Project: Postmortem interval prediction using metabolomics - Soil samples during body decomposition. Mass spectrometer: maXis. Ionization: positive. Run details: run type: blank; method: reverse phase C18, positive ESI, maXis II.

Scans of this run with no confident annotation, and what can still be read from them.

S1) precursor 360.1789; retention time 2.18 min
	105.0184 [10] <C3H5O4+>
	136.0475 [20]
	163.0748 [100] <C10H11O2+>
	164.0818 [13]
	164.8579 [5]
	183.1697 [11]
	293.0417 [10]
	313.1415 [9] <C19H21O4+>
	339.1804 [10]
	343.1494 [7]
	350.8670 [13]
-> [M+NH4]+ of C20H22O5; probably Di(propylene glycol) dibenzoate, CC(COCC(C)OC(=O)c1ccccc1)OC(=O)c1ccccc1 or a near isomer. Likely class: Benzene and substituted derivatives. A better scan would help confirm this. Confidence 0.79.
Candidates for C20H22O5 [M+NH4]+, with the chance of each: Di(propylene glycol) dibenzoate, CC(COCC(C)OC(=O)c1ccccc1)OC(=O)c1ccccc1 46% | 2-(2-benzoyloxypropoxy)propyl benzoate, CC(COC(=O)c1ccccc1)OCC(C)OC(=O)c1ccccc1 19% | 2-(1-benzoyloxypropan-2-yloxy)propyl benzoate, CC(COC(=O)c1ccccc1)OC(C)COC(=O)c1ccccc1 9% | 3-(3-benzoyloxypropoxy)propyl benzoate, O=C(OCCCOCCCOC(=O)c1ccccc1)c1ccccc1 8% | other 18%

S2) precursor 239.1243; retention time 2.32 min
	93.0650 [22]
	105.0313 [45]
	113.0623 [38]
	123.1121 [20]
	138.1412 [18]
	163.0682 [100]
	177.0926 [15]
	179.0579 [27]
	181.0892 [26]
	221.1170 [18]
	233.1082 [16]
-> Ion formula probably C13H19O4+. A better scan would help confirm this. Much of the strong signal is not assigned to this ion.

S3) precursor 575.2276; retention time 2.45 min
	233.0751 [11]
	261.0578 [3]
	261.0972 [13]
	262.1070 [4]
	263.0814 [4]
	264.1178 [3]
	311.9713 [5]
	318.9424 [5]
	337.0960 [30]
	338.0936 [6]
	339.2186 [11] <C19H31O5+>
	365.0687 [8] <C20H13O7+>
	365.1348 [100]
	365.9421 [5]
	366.0491 [3]
	366.1197 [13]
	367.1406 [3]
	538.0436 [4]
-> Likely formula C31H36O9 ([M+Na]+, ion C31H36NaO9+). A better scan would help confirm this. Confidence 0.71.

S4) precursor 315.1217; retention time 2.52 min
	76.9531 [1]
	93.9263 [1]
	105.0060 [3]
	105.0332 [17] <C7H5O+ benzoyl>
	109.0121 [3]
	109.1030 [2]
	148.9854 [2]
	149.0579 [100] <C9H9O2+ (*CCOC(=O)c1ccccc1)>
	150.0640 [16]
	185.1132 [2]
	194.1620 [3]
	245.0094 [2]
	299.2094 [1]
	309.0873 [2]
	313.2023 [2]
-> [M+H]+ of C18H18O5, probably Diethylene glycol dibenzoate, O=C(OCCOCCOC(=O)c1ccccc1)c1ccccc1. A better scan would help confirm this. Confidence 0.83.
Candidates for C18H18O5 [M+H]+, with the chance of each: Diethylene glycol dibenzoate, O=C(OCCOCCOC(=O)c1ccccc1)c1ccccc1 83% | other 17%

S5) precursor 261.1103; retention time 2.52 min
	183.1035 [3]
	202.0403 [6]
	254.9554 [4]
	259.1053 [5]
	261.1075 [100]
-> Ion formula probably C13H18NaO4+. This ion alone may not settle the call.

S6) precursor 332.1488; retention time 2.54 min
	89.0625 [5]
	105.0347 [10] <C7H5O+>
	149.0592 [100] <C9H9O2+>
	150.0620 [30]
	151.0511 [3]
	151.0675 [5]
	151.1061 [3]
	160.9850 [3]
	165.0534 [3]
	166.0614 [5]
	265.0648 [4]
	265.1283 [3]
	275.1601 [4]
	285.0537 [2]
	286.1921 [4]
	291.1517 [2]
	315.0676 [3]
	315.1194 [6] <C18H19O5+>
-> Likely formula C18H18O5 ([M+NH4]+, ion C18H22NO5+). A better scan would help confirm this. Confidence 0.71.
Candidates for C18H18O5 [M+NH4]+, with the chance of each: Diethylene glycol dibenzoate, O=C(OCCOCCOC(=O)c1ccccc1)c1ccccc1 32% | other 68%

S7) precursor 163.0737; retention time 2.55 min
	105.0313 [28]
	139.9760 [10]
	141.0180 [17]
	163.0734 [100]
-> Composition C10H11O2+; not identified further. A better scan would help confirm this.

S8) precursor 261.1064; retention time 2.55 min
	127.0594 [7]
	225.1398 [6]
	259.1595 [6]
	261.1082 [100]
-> Ion formula probably C13H18NaO4+. This ion alone may not settle the call.

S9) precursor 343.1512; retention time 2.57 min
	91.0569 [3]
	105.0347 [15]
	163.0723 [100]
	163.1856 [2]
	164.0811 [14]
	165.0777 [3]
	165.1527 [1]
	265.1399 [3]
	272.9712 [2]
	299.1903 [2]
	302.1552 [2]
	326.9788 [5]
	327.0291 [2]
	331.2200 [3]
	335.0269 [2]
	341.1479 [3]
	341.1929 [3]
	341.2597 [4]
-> Ion formula probably C20H23O5+. A better scan would help confirm this. Much of the strong signal is not assigned to this ion.

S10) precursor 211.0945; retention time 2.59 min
	105.0332 [51] <C7H5O+ benzoyl>
	106.0236 [8]
	123.0556 [14]
	148.0829 [5]
	149.0263 [13]
	149.0589 [100] <C9H9O2+ (*CCOC(=O)c1ccccc1)>
	150.0434 [5]
	150.0656 [20]
	160.9711 [8]
	160.9930 [10]
	183.1301 [11]
	193.0503 [10]
	193.1436 [6]
	205.0337 [7]
	211.0932 [28]
-> [M+H]+ of C11H14O4, probably 2-(2-Hydroxyethoxy)ethyl benzoate, O=C(OCCOCCO)c1ccccc1. Likely class: Benzene and substituted derivatives. A better scan would help confirm this. Confidence 0.77.
Candidates for C11H14O4 [M+H]+, with the chance of each: 2-(2-Hydroxyethoxy)ethyl benzoate, O=C(OCCOCCO)c1ccccc1 77% | other 23%

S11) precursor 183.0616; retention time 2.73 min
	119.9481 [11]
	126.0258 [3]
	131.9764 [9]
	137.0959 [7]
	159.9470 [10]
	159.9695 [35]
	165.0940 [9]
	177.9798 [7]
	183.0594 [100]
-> Likely inorganic or metal-containing ion. A better scan would help confirm this. Confidence 0.77.

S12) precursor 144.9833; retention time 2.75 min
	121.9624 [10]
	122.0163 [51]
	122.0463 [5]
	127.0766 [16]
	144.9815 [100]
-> Composition C5H2N2NaS+; not identified further. A better scan would help confirm this.

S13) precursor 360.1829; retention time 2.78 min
	105.0317 [19] <C7H5O+>
	163.0741 [100] <C10H11O2+>
	163.9465 [2]
	164.0776 [23]
	165.0717 [5] <C13H9+>
	214.9595 [4]
	249.0500 [7]
	276.9802 [2]
	290.0456 [4]
	315.1106 [6]
	339.2596 [4]
	343.1359 [4]
-> Tentatively Di(propylene glycol) dibenzoate, CC(COCC(C)OC(=O)c1ccccc1)OC(=O)c1ccccc1 (C20H22O5, [M+NH4]+). Likely class: Benzene and substituted derivatives. Confidence 0.61.
Candidates for C20H22O5 [M+NH4]+, with the chance of each: Di(propylene glycol) dibenzoate, CC(COCC(C)OC(=O)c1ccccc1)OC(=O)c1ccccc1 61% | 2-(2-benzoyloxypropoxy)propyl benzoate, CC(COC(=O)c1ccccc1)OCC(C)OC(=O)c1ccccc1 14% | 2-(1-benzoyloxypropan-2-yloxy)propyl benzoate, CC(COC(=O)c1ccccc1)OC(C)COC(=O)c1ccccc1 6% | 3-(3-benzoyloxypropoxy)propyl benzoate, O=C(OCCCOCCCOC(=O)c1ccccc1)c1ccccc1 4% | other 15%

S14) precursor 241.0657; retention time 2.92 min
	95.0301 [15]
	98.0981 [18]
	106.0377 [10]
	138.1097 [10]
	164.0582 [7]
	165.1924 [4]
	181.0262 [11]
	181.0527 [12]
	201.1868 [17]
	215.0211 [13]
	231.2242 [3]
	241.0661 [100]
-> Ion formula probably C9H14NaO6+. A better scan would help confirm this.

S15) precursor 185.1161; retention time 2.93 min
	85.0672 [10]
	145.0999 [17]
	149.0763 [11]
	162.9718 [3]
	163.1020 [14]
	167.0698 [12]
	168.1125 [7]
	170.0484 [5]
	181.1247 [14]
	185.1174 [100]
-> Composition C10H17O3+; not identified further. A better scan would help confirm this.
